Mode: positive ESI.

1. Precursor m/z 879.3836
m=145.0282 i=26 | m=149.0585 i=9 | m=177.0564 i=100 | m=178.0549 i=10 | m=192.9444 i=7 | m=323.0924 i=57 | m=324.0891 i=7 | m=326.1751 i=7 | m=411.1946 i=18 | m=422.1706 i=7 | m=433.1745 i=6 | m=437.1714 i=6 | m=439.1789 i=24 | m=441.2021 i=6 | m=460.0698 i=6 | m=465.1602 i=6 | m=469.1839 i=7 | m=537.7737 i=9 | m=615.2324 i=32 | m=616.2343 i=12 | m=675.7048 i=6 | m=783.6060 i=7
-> Best ion formula, uncertain: C48H55N4O12+. A better scan would help confirm this. It comes off at 3.8 min.
Fragment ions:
  437.1714: C24H25N2O6+
  422.1706: C23H24N3O5+
  326.1751: C20H24NO3+
  145.0282: C9H5O2+

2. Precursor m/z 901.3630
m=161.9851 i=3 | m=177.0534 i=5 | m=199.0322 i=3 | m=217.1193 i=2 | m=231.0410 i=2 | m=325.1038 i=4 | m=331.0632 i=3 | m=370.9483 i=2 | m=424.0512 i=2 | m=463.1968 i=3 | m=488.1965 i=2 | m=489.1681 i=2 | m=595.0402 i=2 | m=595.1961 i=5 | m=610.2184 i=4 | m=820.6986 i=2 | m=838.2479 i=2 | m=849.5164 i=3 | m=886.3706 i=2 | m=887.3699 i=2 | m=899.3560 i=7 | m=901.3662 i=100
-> Best ion formula, uncertain: C48H54N4NaO12+. This ion alone may not settle the call. It comes off at 3.8 min.

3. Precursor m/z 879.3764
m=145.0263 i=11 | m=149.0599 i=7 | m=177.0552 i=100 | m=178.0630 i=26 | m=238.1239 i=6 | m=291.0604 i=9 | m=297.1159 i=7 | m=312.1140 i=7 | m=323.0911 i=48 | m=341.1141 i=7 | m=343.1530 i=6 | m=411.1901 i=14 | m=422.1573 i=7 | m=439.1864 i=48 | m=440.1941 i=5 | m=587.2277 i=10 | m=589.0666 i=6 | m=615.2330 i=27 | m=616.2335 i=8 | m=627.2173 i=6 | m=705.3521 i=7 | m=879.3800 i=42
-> Best ion formula, uncertain: C48H55N4O12+. It comes off at 3.8 min.
Fragment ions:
  879.3800: C48H55N4O12+ (precursor)
  341.1141: C18H17N2O5+
  312.1140: C20H14N3O+
  291.0604: C13H11N2O6+
  238.1239: C16H16NO+
  177.0552: C10H9O3+
  149.0599: C9H9O2+

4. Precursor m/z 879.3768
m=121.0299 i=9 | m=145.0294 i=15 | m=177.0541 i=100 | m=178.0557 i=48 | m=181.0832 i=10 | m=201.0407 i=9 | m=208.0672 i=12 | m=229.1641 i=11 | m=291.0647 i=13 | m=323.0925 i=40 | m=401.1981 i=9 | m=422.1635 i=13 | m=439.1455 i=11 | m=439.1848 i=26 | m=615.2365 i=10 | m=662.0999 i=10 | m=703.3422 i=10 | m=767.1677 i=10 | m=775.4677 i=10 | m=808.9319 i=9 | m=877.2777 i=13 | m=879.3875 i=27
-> Best ion formula, uncertain: C48H55N4O12+. A better scan would help confirm this. It comes off at 3.8 min.
Fragment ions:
  879.3875: C48H55N4O12+ (precursor)
  181.0832: C5H13N2O5+
  177.0541: C10H9O3+
  145.0294: C9H5O2+

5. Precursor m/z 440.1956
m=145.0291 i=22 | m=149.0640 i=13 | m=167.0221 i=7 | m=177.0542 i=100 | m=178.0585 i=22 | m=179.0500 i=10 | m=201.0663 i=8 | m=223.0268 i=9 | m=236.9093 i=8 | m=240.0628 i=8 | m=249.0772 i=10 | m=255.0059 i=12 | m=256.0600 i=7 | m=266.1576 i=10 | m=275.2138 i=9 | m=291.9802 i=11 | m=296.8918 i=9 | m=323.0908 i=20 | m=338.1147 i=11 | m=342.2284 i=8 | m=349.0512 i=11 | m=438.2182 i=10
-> Best ion formula, uncertain: C21H30NO9+. A better scan would help confirm this. It comes off at 3.8 min.
Fragment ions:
  323.0908: C19H15O5+ loss of C2H15NO4
  249.0772: C13H13O5+ loss of C8H17NO4
  179.0500: C13H7O+
  177.0542: C10H9O3+
  145.0291: C9H5O2+

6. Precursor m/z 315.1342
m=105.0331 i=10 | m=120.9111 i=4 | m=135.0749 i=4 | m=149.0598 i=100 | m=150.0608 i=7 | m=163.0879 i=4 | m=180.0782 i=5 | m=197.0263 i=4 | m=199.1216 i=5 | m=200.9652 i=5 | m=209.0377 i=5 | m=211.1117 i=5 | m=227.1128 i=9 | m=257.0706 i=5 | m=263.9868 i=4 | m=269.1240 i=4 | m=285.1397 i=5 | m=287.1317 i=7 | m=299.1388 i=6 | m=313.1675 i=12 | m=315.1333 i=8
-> Ion C17H19N2O4+, likely [M+H]+ of C17H18N2O4; structure open. It comes off at 3.8 min.
Fragment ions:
  315.1333: C17H19N2O4+ (precursor)
  211.1117: C15H15O+ loss of C2H4N2O3
  163.0879: C9H11N2O+ loss of C8H8O3
  149.0598: C9H9O2+ loss of C8H10N2O2
  105.0331: C7H5O+

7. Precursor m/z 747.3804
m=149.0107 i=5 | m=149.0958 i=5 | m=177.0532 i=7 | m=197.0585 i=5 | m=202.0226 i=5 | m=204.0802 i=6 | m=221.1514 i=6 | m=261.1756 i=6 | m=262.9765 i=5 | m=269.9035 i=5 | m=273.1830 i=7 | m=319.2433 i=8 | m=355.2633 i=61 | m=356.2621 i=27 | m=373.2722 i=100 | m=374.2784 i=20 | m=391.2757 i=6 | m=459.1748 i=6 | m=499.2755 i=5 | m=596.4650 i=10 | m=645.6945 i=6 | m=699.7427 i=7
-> Ion C36H59O16+, likely [M+H]+ of C36H58O16; structure open. It comes off at 3.9 min.
Fragment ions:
  499.2755: C22H43O12+
  459.1748: C17H31O14+
  373.2722: C24H37O3+
  355.2633: C24H35O2+
  319.2433: C24H31+
  197.0585: C13H9O2+
  149.0958: C10H13O+

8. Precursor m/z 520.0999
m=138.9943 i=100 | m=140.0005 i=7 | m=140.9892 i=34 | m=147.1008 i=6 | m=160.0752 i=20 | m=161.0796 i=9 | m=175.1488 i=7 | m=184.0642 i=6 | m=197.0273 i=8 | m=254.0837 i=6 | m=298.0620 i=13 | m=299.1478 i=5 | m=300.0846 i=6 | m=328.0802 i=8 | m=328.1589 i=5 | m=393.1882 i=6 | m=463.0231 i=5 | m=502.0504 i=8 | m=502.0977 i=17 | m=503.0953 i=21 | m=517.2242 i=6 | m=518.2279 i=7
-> Best ion formula, uncertain: C24H23ClNO10+. It comes off at 3.9 min.
Fragment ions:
  298.0620: C17H13ClNO2+
  160.0752: C10H10NO+
  147.1008: C7H15O3+
  138.9943: C7H4ClO+
Possible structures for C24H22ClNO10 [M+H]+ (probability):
  9% Cc1c(CC(=O)O)c2cc(OC3OC(C(=O)O)C(O)C(O)C3O)ccc2n1C(=O)c1ccc(Cl)cc1 (in silico)
  4% Cc1c(CC(=O)OC2OC(C(=O)O)C(O)C(O)C2O)c2cc(O)ccc2n1C(=O)c1ccc(Cl)cc1 (in silico)
  87% none of these

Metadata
Source: Homo sapiens
Acquired on: impact
Preparation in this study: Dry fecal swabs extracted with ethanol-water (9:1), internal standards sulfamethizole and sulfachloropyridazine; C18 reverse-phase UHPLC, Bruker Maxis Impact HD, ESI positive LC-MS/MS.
Extract: ethanol-water (9:1)
Material: feces
Method: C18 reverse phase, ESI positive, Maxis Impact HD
Time: day 12
Clinical group: healthy
Project: Malawi Legume Study
